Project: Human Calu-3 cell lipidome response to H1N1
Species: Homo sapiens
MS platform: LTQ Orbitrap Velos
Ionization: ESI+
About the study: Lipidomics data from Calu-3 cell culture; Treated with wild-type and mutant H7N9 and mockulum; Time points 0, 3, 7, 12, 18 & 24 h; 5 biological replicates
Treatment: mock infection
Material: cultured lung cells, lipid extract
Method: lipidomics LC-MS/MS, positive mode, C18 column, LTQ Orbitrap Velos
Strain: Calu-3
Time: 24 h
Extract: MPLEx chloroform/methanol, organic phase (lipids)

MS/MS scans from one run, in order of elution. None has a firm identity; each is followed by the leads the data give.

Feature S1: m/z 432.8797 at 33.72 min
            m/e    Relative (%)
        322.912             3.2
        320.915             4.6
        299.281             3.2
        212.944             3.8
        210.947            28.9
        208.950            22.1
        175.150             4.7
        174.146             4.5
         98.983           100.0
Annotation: Likely inorganic or metal-containing ion. Confidence 0.80.

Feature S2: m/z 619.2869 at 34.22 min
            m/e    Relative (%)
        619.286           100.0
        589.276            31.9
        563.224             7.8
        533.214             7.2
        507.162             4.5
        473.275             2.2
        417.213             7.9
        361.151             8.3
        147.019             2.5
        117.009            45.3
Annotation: Mass differences fit CH2O to 589.276, C4H8 to 563.224. Formula: undetermined. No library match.

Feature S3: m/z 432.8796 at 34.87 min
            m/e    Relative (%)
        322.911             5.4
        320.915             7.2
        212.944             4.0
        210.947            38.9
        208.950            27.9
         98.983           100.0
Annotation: Likely inorganic or metal-containing ion. Confidence 0.80.

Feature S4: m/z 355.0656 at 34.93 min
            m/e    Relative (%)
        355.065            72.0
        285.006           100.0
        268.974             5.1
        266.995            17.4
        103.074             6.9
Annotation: Likely siloxane background ion. Confidence 0.95.

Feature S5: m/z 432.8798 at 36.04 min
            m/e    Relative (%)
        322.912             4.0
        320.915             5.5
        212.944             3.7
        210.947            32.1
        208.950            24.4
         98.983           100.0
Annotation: Likely inorganic or metal-containing ion. Confidence 0.80.

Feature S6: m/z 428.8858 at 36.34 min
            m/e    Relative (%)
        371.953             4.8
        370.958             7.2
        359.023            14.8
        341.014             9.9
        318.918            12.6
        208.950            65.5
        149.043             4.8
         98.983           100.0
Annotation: Likely inorganic or metal-containing ion. Confidence 0.80.

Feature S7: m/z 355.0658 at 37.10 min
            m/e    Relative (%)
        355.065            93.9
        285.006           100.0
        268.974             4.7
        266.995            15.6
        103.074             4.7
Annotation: Likely siloxane background ion. Confidence 0.95.

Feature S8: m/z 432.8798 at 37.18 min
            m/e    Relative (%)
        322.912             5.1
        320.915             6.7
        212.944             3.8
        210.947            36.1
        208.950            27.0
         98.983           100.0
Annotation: Likely inorganic or metal-containing ion. Confidence 0.80.

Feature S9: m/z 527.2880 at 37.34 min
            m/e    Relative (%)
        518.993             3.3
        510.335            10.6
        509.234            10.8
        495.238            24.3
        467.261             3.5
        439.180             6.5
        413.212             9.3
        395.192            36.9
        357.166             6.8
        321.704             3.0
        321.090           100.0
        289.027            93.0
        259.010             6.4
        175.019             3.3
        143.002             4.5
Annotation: Best ion formula, uncertain: C28H39N4O6+. This scan alone may not settle the call.

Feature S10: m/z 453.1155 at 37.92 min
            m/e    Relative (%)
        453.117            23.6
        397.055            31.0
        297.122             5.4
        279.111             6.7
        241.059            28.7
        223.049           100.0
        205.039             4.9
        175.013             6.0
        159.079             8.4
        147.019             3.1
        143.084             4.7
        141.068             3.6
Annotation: Best ion formula, uncertain: C22H22NaO9+. This scan alone may not settle the call. Some main peaks are unassigned, so the spectrum may be mixed.

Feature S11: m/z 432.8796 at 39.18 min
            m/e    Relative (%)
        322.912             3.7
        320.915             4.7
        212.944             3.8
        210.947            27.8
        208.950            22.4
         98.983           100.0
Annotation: Likely inorganic or metal-containing ion. Confidence 0.80.

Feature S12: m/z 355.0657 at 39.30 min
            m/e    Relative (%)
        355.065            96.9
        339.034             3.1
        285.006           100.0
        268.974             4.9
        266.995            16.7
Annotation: Likely siloxane background ion. Confidence 0.95.

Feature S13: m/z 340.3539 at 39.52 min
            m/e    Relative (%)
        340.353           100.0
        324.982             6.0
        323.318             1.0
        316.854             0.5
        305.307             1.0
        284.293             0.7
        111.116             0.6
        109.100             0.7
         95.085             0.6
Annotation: Mass differences fit C4H8 to 284.293. Fragments with one fitting formula: 95.085 C7H11+. Formula: undetermined. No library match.

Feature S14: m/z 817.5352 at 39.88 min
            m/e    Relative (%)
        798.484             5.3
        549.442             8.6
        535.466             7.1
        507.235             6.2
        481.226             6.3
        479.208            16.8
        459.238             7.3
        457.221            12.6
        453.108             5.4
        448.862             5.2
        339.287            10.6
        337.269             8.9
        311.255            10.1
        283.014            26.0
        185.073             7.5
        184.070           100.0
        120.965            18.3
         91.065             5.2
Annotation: Best ion formula, uncertain: C42H78N2O11P+. This scan alone may not settle the call.

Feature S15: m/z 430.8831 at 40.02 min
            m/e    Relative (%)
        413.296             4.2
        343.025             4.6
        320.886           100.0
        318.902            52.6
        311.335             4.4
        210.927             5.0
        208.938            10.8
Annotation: Likely inorganic or metal-containing ion. This scan alone may not settle the call. Confidence 0.78.

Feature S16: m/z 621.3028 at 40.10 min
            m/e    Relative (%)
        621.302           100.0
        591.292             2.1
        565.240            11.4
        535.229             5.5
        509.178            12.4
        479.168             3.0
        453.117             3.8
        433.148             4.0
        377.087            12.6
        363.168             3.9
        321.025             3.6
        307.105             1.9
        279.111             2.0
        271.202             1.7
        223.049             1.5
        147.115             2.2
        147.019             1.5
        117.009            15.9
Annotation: Mass differences fit CH2O to 591.292, C4H8 to 565.240. Formula: undetermined. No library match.

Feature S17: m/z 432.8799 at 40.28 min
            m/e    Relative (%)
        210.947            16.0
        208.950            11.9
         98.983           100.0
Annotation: Likely inorganic or metal-containing ion. Confidence 0.80.

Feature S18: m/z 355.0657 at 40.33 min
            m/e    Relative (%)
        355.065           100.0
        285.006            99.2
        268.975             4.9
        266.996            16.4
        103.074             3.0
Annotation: Likely siloxane background ion. Confidence 0.95.

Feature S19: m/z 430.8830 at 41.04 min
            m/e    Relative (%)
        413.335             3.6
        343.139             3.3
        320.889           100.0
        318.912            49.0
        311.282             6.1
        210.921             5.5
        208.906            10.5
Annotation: Likely inorganic or metal-containing ion. Confidence 0.80.

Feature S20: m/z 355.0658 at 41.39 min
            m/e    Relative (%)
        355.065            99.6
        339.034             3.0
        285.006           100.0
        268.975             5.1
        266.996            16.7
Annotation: Likely siloxane background ion. Confidence 0.95.

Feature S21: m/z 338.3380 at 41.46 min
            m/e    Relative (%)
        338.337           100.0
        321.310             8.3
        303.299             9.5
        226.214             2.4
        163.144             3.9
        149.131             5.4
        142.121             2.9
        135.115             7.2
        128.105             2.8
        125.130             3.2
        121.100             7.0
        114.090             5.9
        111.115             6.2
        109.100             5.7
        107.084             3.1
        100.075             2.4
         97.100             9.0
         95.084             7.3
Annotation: Mass differences fit NH3 to 321.310, H2O + NH3 to 303.299. Formula: undetermined. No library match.

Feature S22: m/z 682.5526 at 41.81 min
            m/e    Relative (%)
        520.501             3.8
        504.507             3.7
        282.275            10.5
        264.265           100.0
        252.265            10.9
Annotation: Likely inorganic or metal-containing ion. This scan alone may not settle the call. Confidence 0.78.

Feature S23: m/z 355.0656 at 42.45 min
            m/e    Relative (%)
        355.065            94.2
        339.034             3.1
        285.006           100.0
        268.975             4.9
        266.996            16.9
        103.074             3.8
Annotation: Likely siloxane background ion. Confidence 0.95.

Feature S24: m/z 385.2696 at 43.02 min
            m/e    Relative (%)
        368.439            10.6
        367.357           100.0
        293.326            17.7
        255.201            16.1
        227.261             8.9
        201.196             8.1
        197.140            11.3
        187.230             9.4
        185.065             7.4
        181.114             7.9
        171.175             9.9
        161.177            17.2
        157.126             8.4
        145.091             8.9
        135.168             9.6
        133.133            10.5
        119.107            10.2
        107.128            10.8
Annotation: Fragments with one fitting formula: 171.175 C11H23O+, 161.177 C7H21N4+, 133.133 C6H17N2O+, 119.107 C6H15O2+. Formula: undetermined. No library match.

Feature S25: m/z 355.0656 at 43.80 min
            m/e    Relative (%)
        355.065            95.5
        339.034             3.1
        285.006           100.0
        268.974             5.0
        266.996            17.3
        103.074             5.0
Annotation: Likely siloxane background ion. Confidence 0.95.
